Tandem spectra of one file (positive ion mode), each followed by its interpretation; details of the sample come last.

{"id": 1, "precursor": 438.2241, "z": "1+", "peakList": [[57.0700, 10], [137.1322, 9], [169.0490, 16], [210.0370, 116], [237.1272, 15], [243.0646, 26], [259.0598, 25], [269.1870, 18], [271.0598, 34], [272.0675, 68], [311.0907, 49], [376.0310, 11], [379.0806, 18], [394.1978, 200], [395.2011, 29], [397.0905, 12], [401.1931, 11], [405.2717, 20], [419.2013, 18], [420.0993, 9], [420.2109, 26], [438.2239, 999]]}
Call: Likely formula C24H33NO5 ([M+Na]+, ion C24H33NNaO5+). This scan alone may not settle the call. Estimated probability 0.87. Retention time: 4.9 min.
Annotated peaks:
57.0700: C4H9+
137.1322: C10H17+
169.0490: C8H9O4+
210.0370: C7H9NNaO5+
237.1272: C17H17O+
243.0646: C14H11O4+
259.0598: C14H11O5+
269.1870: C17H26NaO+
271.0598: C15H11O5+
272.0675: C15H12O5+•
394.1978: C22H29NNaO4+ (loss of C2H4O)
438.2239: C24H33NNaO5+ precursor

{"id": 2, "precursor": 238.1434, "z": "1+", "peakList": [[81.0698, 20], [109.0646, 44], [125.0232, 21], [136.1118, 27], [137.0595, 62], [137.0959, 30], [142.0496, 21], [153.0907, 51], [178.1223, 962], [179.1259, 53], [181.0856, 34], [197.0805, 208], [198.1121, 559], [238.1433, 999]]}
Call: Best ion formula, uncertain: C13H20NO3+. Estimated probability 0.62. Retention time: 4.9 min.
Annotated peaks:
109.0646: C7H9O+
137.0595: C8H9O2+
153.0907: C9H13O2+ (loss of C4H7NO)
178.1223: C11H16NO+ (loss of C2H4O2)
198.1121: C10H16NO3+ (loss of C3H4)
238.1433: C13H20NO3+ precursor

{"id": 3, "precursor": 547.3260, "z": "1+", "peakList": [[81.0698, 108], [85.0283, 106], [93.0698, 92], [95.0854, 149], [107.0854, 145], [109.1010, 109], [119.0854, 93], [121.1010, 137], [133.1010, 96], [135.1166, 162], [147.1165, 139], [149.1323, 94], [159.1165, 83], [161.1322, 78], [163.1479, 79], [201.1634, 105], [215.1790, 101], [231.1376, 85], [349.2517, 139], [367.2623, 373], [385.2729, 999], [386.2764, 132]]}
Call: Likely formula C31H46O8 ([M+H]+, ion C31H47O8+). Estimated probability 0.85. Retention time: 4.9 min.
Annotated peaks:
81.0698: C6H9+
85.0283: C4H5O2+
93.0698: C7H9+
95.0854: C7H11+
107.0854: C8H11+
109.1010: C8H13+
119.0854: C9H11+
121.1010: C9H13+
133.1010: C10H13+
135.1166: C10H15+
147.1165: C11H15+
149.1323: C11H17+
159.1165: C12H15+
161.1322: C12H17+
163.1479: C12H19+
201.1634: C15H21+
215.1790: C16H23+
231.1376: C15H19O2+
349.2517: C25H33O+
367.2623: C25H35O2+
385.2729: C25H37O3+

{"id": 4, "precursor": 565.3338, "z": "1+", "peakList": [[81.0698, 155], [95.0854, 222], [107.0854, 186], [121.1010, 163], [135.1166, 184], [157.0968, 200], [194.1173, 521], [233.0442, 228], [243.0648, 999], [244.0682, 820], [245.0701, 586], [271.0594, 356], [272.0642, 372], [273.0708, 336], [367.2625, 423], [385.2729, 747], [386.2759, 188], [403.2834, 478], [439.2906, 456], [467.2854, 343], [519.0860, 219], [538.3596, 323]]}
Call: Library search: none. Ranked ion formulas (unconfirmed): C27H45N6O7+, score 0.25. Low-mass fragments fit 157.0968 C7H13N2O2+, 135.1166 C10H15+, 121.1010 C9H13+, 107.0854 C8H11+, 95.0854 C7H11+, 81.0698 C6H9+. Retention time: 4.9 min.

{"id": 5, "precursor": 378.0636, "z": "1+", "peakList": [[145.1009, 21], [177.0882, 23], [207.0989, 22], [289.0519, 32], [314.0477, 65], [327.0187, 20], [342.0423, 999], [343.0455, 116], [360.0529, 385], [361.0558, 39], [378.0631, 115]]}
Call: Best ion formula, uncertain: C17H16NO7S+. Estimated probability 0.58. Retention time: 4.9 min.
Annotated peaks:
314.0477: C16H12NO4S+ (loss of CH2O2 + H2O)
342.0423: C17H12NO5S+ (loss of 2 H2O)
360.0529: C17H14NO6S+ (loss of H2O)
378.0631: C17H16NO7S+ precursor

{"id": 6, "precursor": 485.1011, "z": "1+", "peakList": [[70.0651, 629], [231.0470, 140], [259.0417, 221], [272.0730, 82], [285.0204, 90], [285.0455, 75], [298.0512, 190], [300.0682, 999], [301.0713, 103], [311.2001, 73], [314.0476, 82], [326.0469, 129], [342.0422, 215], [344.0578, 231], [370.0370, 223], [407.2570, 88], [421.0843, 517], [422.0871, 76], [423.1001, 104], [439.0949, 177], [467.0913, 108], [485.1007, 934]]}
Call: Likely formula C23H20N2O8S ([M+H]+, ion C23H21N2O8S+). Estimated probability 0.75. Retention time: 4.9 min.
Annotated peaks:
70.0651: C4H8N+
231.0470: C13H11O2S+
259.0417: C14H11O3S+
272.0730: C15H14NO2S+
285.0204: C15H9O4S+
300.0682: C16H14NO3S+
314.0476: C16H12NO4S+
326.0469: C17H12NO4S+
342.0422: C17H12NO5S+
344.0578: C17H14NO5S+
370.0370: C18H12NO6S+
421.0843: C22H17N2O5S+ (loss of CH2O2 + H2O)
423.1001: C22H19N2O5S+ (loss of CH2O3)
439.0949: C22H19N2O6S+ (loss of CH2O2)
467.0913: C23H19N2O7S+ (loss of H2O)
485.1007: C23H21N2O8S+ precursor

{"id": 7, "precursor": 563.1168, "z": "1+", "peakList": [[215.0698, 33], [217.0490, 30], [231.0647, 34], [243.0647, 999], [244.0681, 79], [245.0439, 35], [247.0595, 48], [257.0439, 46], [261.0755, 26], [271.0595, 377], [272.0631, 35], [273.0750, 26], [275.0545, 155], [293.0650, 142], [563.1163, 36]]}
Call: Best ion formula, uncertain: C29H23O12+. Estimated probability 0.68. Retention time: 4.9 min.
Annotated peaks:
243.0647: C14H11O4+
247.0595: C13H11O5+
257.0439: C14H9O5+
271.0595: C15H11O5+
275.0545: C14H11O6+
293.0650: C14H13O7+
563.1163: C29H23O12+ precursor

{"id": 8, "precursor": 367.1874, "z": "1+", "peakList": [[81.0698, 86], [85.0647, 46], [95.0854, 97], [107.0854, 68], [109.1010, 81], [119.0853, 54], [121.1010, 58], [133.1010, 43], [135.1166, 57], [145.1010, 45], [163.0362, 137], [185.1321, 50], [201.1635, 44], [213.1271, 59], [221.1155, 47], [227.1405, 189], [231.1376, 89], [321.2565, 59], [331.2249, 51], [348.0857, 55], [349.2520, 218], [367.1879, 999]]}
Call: Likely formula C21H28O4 ([M+Na]+, ion C21H28NaO4+). Estimated probability 0.94. Retention time: 4.9 min.
Annotated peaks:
81.0698: C6H9+
85.0647: C5H9O+
95.0854: C7H11+
107.0854: C8H11+
109.1010: C8H13+
119.0853: C9H11+
121.1010: C9H13+
133.1010: C10H13+
135.1166: C10H15+
145.1010: C11H13+
163.0362: C7H8NaO3+
185.1321: C14H17+
201.1635: C15H21+
213.1271: C15H17O+
227.1405: C14H20NaO+
231.1376: C15H19O2+
367.1879: C21H28NaO4+ precursor

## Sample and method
Sample origin: Alternaria
Mass spectrometer: Q Exactive
Material: fungal culture extract
Extract: ethyl acetate
Method: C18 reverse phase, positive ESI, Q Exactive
Time: 3 weeks
Dataset: Chemical and Genetic Fungal Diversity
